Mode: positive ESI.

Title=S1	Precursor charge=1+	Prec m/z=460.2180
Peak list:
81.070 Th / 96 = C6H9+
84.081 Th / 85 = C5H10N+
99.044 Th / 50 = C5H7O2+
102.091 Th / 59 = C5H12NO+
123.117 Th / 400 = C9H15+
145.050 Th / 213 = C6H9O4+
162.077 Th / 37
202.108 Th / 999 = C9H16NO4+
203.055 Th / 99 = C8H11O6+
203.111 Th / 50
228.124 Th / 36
260.113 Th / 427 = C11H18NO6+
261.116 Th / 39
460.219 Th / 452 = C21H34NO10+ (precursor)
$$$$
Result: Ion formula probably C21H34NO10+. It comes off at 1.7 min.
Candidates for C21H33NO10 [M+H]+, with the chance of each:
CC1(C)CC(OC(=O)CCC(=O)O)CC(C)(C)N1CCOC(=O)CCC(=O)OCC(=O)O (in silico): 0.11
not listed: 0.89

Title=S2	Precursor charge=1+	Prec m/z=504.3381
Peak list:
87.044 Th / 93 = C4H7O2+
89.060 Th / 999 = C4H9O2+
103.039 Th / 54 = C4H7O3+
131.071 Th / 45 = C6H11O3+
133.086 Th / 867 = C6H13O3+
177.113 Th / 288 = C8H17O4+
221.139 Th / 47 = C10H21O5+
415.253 Th / 21
459.281 Th / 192 = C20H43O11+ (loss of C2H7N)
504.336 Th / 82 = C22H50NO11+ (precursor)
$$$$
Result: Tentatively CCOCCOCCOCCOCCOCCOCCOCCOCCOCCOCCO (C22H46O11, [M+NH4]+). Likely class: Organooxygen compounds. It comes off at 2.0 min.
Candidates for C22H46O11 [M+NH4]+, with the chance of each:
CCOCCOCCOCCOCCOCCOCCOCCOCCOCCOCCO: 0.64
OCCOCCOCCOCCOCCCCOCCOCCOCCOCCOCCO: 0.03
not listed: 0.33

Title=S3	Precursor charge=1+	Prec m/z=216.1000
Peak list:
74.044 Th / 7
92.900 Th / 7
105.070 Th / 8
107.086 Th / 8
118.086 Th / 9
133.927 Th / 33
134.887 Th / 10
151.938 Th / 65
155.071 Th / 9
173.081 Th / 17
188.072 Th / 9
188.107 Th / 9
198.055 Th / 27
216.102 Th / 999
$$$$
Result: Low-mass fragments fit 155.071 C8H11O3+, 107.086 C8H11+, 105.070 C8H9+. It comes off at 1.8 min.

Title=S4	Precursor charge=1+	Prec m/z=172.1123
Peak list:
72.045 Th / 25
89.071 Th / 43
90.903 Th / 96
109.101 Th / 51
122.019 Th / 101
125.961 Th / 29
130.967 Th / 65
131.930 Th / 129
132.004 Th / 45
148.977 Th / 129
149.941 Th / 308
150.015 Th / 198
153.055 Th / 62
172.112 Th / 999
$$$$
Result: Ion formula probably C12H14N+. This ion alone may not settle the call. It comes off at 2.0 min.

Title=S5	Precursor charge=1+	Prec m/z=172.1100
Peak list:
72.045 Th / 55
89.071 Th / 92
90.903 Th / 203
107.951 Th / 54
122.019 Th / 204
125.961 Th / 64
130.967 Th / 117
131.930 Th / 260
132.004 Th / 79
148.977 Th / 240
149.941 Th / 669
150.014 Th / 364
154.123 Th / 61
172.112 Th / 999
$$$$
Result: Low-mass fragments fit 89.071 C3H9N2O+, 72.045 C3H6NO+. It comes off at 1.8 min.

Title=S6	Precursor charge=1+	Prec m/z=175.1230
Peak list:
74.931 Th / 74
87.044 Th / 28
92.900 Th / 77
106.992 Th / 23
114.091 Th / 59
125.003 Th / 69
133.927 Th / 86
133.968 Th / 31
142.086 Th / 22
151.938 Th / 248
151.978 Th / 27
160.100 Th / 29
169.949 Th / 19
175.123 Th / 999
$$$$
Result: Ion formula probably C11H15N2+. It comes off at 1.9 min.

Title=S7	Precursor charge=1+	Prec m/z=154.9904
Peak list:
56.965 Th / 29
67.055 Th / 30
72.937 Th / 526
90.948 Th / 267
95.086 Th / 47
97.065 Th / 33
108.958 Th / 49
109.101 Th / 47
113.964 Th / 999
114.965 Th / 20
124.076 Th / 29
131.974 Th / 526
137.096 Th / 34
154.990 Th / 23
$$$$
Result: Reads as inorganic or metal-containing ion. It comes off at 1.9 min.

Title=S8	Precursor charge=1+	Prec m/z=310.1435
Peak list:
250.122 Th / 20 = C17H16NO+ (loss of C2H4O2)
264.138 Th / 27 = C18H18NO+ (loss of CH2O2)
291.118 Th / 12
291.172 Th / 6
292.097 Th / 43
292.133 Th / 91 = C19H18NO2+ (loss of H2O)
293.092 Th / 7
310.144 Th / 999 = C19H20NO3+ (precursor)
$$$$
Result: Ion formula probably C19H20NO3+. It comes off at 2.0 min.
Candidates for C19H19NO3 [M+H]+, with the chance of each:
Citridone J, CC1=CC2(CC1C)c1c(c(-c3ccccc3)c[nH]c1=O)OC2O: 0.10
tersone B, CC1C(CO)=CC2(C)Oc3c(-c4ccccc4)c[nH]c(=O)c3C12: 0.08
not listed: 0.82

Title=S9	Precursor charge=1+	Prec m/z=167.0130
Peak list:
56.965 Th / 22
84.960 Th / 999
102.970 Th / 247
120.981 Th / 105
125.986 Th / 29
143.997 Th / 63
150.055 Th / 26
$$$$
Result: Likely calcium adduct ion: CaC5H7N2O2+. It comes off at 1.7 min.

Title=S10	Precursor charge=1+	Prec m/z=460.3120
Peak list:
87.044 Th / 68 = C4H7O2+
89.060 Th / 999 = C4H9O2+
107.070 Th / 31
133.086 Th / 825 = C6H13O3+
177.113 Th / 281 = C8H17O4+
221.139 Th / 74 = C10H21O5+
415.254 Th / 282 = C18H39O10+ (loss of C2H7N)
447.348 Th / 21
460.313 Th / 118 = C20H46NO10+ (precursor)
$$$$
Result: Tentatively PEG-10EO, CCOCCOCCOCCOCCOCCOCCOCCOCCOCCO (C20H42O10, [M+NH4]+). Likely class: Organooxygen compounds. It comes off at 1.9 min.
Candidates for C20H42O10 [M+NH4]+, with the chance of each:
PEG-10EO, CCOCCOCCOCCOCCOCCOCCOCCOCCOCCO: 0.55
not listed: 0.45

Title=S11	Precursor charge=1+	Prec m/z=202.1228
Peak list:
56.965 Th / 10
62.061 Th / 8 = C2H8NO+
81.070 Th / 6 = C6H9+
95.086 Th / 8 = C7H11+
102.091 Th / 22 = C5H12NO+
107.085 Th / 8 = C8H11+ (loss of C5H5NO)
111.044 Th / 8
119.086 Th / 9 = C9H11+ (loss of C4H5NO)
137.097 Th / 15 = C9H13O+ (loss of C4H3N)
148.019 Th / 7
174.091 Th / 6 = C11H12NO+ (loss of C2H4)
187.100 Th / 22 = C12H13NO+•
197.013 Th / 8
202.123 Th / 999 = C13H16NO+ (precursor)
$$$$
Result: Likely 1,3-Dihydro-1,3,3-trimethyl-2H-indol-2-ylidene acetaldehyde, CN1C(=CC=O)C(C)(C)c2ccccc21 (C13H15NO, [M+H]+). It comes off at 2.0 min.
Candidates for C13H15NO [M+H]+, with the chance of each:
1,3-Dihydro-1,3,3-trimethyl-2H-indol-2-ylidene acetaldehyde, CN1C(=CC=O)C(C)(C)c2ccccc21: 0.83
not listed: 0.17

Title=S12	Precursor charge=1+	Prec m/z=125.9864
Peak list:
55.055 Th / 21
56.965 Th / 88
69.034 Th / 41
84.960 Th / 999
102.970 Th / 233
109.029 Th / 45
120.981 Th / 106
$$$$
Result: Likely calcium adduct ion: CaC3H4NO2+. It comes off at 1.9 min.

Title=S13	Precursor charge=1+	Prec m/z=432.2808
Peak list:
87.044 Th / 53 = C4H7O2+
89.060 Th / 999 = C4H9O2+ (*CCOCCO)
131.071 Th / 21
133.086 Th / 653 = C6H13O3+ (*CCOCCOCCO)
177.112 Th / 170 = C8H17O4+ (*CCOCCOCCOCCO)
221.139 Th / 29
415.254 Th / 144 = C18H39O10+ (loss of NH3)
$$$$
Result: Likely Nonaethylene glycol, OCCOCCOCCOCCOCCOCCOCCOCCOCCO (C18H38O10, [M+NH4]+). Likely class: Organooxygen compounds. It comes off at 1.9 min.
Candidates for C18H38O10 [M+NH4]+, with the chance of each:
Nonaethylene glycol, OCCOCCOCCOCCOCCOCCOCCOCCOCCO: 0.88
not listed: 0.12

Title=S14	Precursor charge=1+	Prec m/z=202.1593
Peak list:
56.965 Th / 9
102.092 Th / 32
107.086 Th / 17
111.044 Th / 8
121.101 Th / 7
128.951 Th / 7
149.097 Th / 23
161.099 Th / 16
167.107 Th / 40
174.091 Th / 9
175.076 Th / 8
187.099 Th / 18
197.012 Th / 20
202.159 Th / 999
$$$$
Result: The ion is C14H20N+. This scan alone may not settle the call. It comes off at 2.0 min.

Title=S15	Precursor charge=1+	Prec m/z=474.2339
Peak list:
81.070 Th / 81 = C6H9+
84.081 Th / 92 = C5H10N+
87.044 Th / 39
99.044 Th / 72 = C5H7O2+
102.092 Th / 89 = C5H12NO+
115.039 Th / 59 = C5H7O3+
123.117 Th / 309 = C9H15+
159.066 Th / 58 = C7H11O4+
203.055 Th / 206 = C8H11O6+
216.124 Th / 201 = C10H18NO4+
220.082 Th / 42 = C8H14NO6+
260.113 Th / 999 = C11H18NO6+
261.116 Th / 56
474.236 Th / 363 = C22H36NO10+ (precursor)
$$$$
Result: Ion formula probably C22H36NO10+. It comes off at 2.0 min.

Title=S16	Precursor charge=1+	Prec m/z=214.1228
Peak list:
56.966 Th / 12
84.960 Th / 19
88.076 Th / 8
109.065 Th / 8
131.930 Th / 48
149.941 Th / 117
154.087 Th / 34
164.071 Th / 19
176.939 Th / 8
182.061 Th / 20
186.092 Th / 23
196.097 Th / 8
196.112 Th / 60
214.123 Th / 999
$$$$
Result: The ion is C14H16NO+. This scan alone may not settle the call. It comes off at 2.0 min.

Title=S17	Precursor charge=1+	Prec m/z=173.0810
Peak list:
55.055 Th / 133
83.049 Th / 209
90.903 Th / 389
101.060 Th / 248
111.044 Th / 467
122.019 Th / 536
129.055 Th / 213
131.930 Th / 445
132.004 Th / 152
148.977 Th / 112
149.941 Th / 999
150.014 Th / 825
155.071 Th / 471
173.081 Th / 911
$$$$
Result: The ion is C8H13O4+. May be an in-source fragment. It comes off at 2.1 min.

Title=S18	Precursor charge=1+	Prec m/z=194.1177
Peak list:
58.066 Th / 174 = C3H8N+
59.050 Th / 11
89.060 Th / 30
107.049 Th / 25 = C7H7O+ (loss of C4H9NO)
135.044 Th / 471 = C8H7O2+ (loss of C3H9N)
136.048 Th / 19
149.060 Th / 13
149.080 Th / 17
170.974 Th / 13
177.054 Th / 18
194.118 Th / 999 = C11H16NO2+ (precursor)
$$$$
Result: C11H16NO2+; most likely C11H16NO2 as [M]+. No structure assigned. It comes off at 1.9 min.
Candidates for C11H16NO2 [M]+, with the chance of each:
(4-carboxyphenyl)methyl-trimethylazanium, C[N+](C)(C)Cc1ccc(C(=O)O)cc1: 0.57
(3-carboxyphenyl)methyl-trimethylazanium, C[N+](C)(C)Cc1cccc(C(=O)O)c1: 0.06
not listed: 0.37

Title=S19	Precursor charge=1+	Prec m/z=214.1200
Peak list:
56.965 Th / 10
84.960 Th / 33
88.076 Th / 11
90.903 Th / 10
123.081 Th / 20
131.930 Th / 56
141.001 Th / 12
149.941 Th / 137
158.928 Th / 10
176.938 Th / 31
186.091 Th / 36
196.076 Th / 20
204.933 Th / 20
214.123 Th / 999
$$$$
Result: Low-mass fragments fit 88.076 C4H10NO+. It comes off at 1.8 min.

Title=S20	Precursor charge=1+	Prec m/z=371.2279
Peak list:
73.029 Th / 22
87.044 Th / 22
89.060 Th / 999 = C4H9O2+ (*CCOCCO)
99.044 Th / 97 = C5H7O2+
133.086 Th / 447 = C6H13O3+ (*CCOCCOCCO)
177.113 Th / 73 = C8H17O4+ (*CCOCCOCCOCCO)
299.008 Th / 27
354.134 Th / 53
354.174 Th / 22
$$$$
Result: Likely Octaethylene glycol, OCCOCCOCCOCCOCCOCCOCCOCCO (C16H34O9, [M+H]+). Likely class: Organooxygen compounds. It comes off at 1.8 min.
Candidates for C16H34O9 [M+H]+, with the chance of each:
Octaethylene glycol, OCCOCCOCCOCCOCCOCCOCCOCCO: 0.72
not listed: 0.28

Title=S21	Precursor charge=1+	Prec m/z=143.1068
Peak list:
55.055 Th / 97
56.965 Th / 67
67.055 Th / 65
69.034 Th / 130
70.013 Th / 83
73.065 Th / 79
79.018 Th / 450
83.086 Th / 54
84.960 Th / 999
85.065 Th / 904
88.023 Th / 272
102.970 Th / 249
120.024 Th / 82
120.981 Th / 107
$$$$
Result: C8H15O2+; most likely C8H14O2 as [M+H]+. No structure assigned. Much of the strong signal is not assigned to this ion. It comes off at 1.9 min.

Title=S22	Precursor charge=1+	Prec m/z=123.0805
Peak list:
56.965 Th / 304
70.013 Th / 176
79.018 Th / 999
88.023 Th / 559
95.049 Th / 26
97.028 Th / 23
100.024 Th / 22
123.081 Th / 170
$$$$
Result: The ion is C8H11O+. This scan alone may not settle the call. It comes off at 1.8 min.

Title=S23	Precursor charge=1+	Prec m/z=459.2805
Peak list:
81.070 Th / 27
87.044 Th / 84 = C4H7O2+
89.060 Th / 999 = C4H9O2+ (*CCOCCO)
99.044 Th / 83 = C5H7O2+
102.092 Th / 76
123.117 Th / 153 = C9H15+
133.086 Th / 652 = C6H13O3+ (*CCOCCOCCO)
134.090 Th / 21
145.049 Th / 23
159.066 Th / 111 = C7H11O4+
177.113 Th / 127 = C8H17O4+ (*CCOCCOCCOCCO)
216.123 Th / 515
246.134 Th / 87
$$$$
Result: Likely decaethylene glycol, OCCOCCOCCOCCOCCOCCOCCOCCOCCOCCO (C20H42O11, [M+H]+). Likely class: Organooxygen compounds. It comes off at 2.0 min.
Candidates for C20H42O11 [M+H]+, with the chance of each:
decaethylene glycol, OCCOCCOCCOCCOCCOCCOCCOCCOCCOCCO: 0.76
not listed: 0.24

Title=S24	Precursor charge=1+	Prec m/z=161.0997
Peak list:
55.055 Th / 29 = C4H7+
67.055 Th / 28 = C5H7+ (loss of C3H10OS)
69.070 Th / 432 = C5H9+ (loss of C3H8OS)
77.006 Th / 196 = C2H5OS+ (loss of C6H12)
84.960 Th / 61
87.027 Th / 25 = C4H7S+ (loss of C4H10O)
91.021 Th / 39 = C3H7OS+ (loss of C5H10)
101.042 Th / 19 = C5H9S+ (loss of C3H8O)
102.971 Th / 18
109.101 Th / 35 = C8H13+ (loss of H4OS)
111.117 Th / 69 = C8H15+ (loss of H2OS)
137.988 Th / 21
138.986 Th / 22
161.100 Th / 999 = C8H17OS+ (precursor)
$$$$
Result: C8H17OS+; most likely C8H16OS as [M+H]+. No structure assigned. It comes off at 2.1 min.
Candidates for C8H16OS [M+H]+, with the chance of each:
1-sulfinyloctane, CCCCCCCC=S=O: 0.22
3-butyl-1-oxido-2,3,4,5-tetrahydrothiophen-1-ium, CCCCC1CC[S+]([O-])C1: 0.04
2,4,6-trimethylthiane 1-oxide, CC1CC(C)S(=O)C(C)C1: 0.04
not listed: 0.70

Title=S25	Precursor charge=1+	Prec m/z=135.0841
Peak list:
56.965 Th / 95
57.070 Th / 477 = C4H9+ (loss of C2H6OS)
65.006 Th / 105 = CH5OS+ (loss of C5H10)
73.065 Th / 45 = C4H9O+ (loss of C2H6S)
74.931 Th / 43
75.027 Th / 151 = C3H7S+ (loss of C3H8O)
76.928 Th / 484
79.021 Th / 747 = C2H7OS+ (loss of C4H8)
79.055 Th / 80
84.960 Th / 128
91.054 Th / 94
93.037 Th / 999 = C3H9OS+ (loss of C3H6)
107.086 Th / 164
135.084 Th / 702 = C6H15OS+ (precursor)
$$$$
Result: C6H15OS+; most likely C6H14OS as [M+H]+. No structure assigned. It comes off at 1.7 min.

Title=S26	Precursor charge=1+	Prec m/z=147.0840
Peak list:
55.055 Th / 280 = C4H7+ (loss of C3H8OS)
62.990 Th / 171 = CH3OS+ (loss of C6H12)
65.006 Th / 36 = CH5OS+ (loss of C6H10)
69.070 Th / 80 = C5H9+ (loss of C2H6OS)
73.011 Th / 31 = C3H5S+ (loss of C4H10O)
77.006 Th / 331 = C2H5OS+ (loss of C5H10)
83.086 Th / 50 = C6H11+ (loss of CH4OS)
85.101 Th / 81 = C6H13+ (loss of CH2OS)
87.026 Th / 55 = C4H7S+ (loss of C3H8O)
91.021 Th / 70 = C3H7OS+ (loss of C4H8)
95.086 Th / 66 = C7H11+ (loss of H4OS)
97.101 Th / 301 = C7H13+ (loss of H2OS)
124.015 Th / 134
147.084 Th / 999 = C7H15OS+ (precursor)
$$$$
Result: C7H15OS+; most likely C7H14OS as [M+H]+. No structure assigned. It comes off at 1.9 min.

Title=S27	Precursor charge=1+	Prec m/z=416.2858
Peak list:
87.044 Th / 43 = C4H7O2+
89.060 Th / 999 = C4H9O2+
103.039 Th / 22
133.086 Th / 808 = C6H13O3+
177.112 Th / 275 = C8H17O4+
283.175 Th / 54 = C12H27O7+
327.202 Th / 22
371.228 Th / 411 = C16H35O9+ (loss of C2H7N)
372.231 Th / 49
416.287 Th / 68 = C18H42NO9+ (precursor)
$$$$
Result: C18H42NO9+; most likely C18H38O9 as [M+NH4]+. No structure assigned. Likely class: Organooxygen compounds. It comes off at 1.8 min.
Candidates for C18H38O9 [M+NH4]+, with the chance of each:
3,6,9,12,15,18,21,24-octaoxahexacosan-1-ol, CCOCCOCCOCCOCCOCCOCCOCCOCCO: 0.41
not listed: 0.59

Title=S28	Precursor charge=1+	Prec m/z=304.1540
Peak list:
198.128 Th / 21 = C14H16N+
212.144 Th / 22 = C15H18N+ (loss of C2H4O4)
240.139 Th / 31 = C16H18NO+ (loss of CH2O2 + H2O)
244.134 Th / 24 = C15H18NO2+ (loss of C2H4O2)
258.149 Th / 109 = C16H20NO2+ (loss of CH2O2)
259.146 Th / 25
272.129 Th / 8
285.128 Th / 25
285.165 Th / 11
286.112 Th / 17
286.144 Th / 320 = C17H20NO3+ (loss of H2O)
286.180 Th / 49
287.142 Th / 65
304.155 Th / 999 = C17H22NO4+ (precursor)
$$$$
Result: C17H22NO4+; most likely C17H21NO4 as [M+H]+. No structure assigned. It comes off at 1.9 min.
Candidates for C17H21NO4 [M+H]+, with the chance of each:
CN1CCC23C4=C5CCC(O)=C4OC2C(=O)CCC3(O)C1C5: 0.12
not listed: 0.88

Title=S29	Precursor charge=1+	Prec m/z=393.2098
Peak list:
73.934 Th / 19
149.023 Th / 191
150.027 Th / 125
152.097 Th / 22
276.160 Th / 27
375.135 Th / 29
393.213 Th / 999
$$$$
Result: The ion is C16H34NaO9+. This ion alone may not settle the call. It comes off at 1.8 min.

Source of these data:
Source given for the study: environmental samples
MS platform: Q Exactive
Preparation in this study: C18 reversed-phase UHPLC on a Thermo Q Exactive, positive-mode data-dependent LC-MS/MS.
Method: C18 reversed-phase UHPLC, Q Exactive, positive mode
Data set: EMP 500 Metabolomics
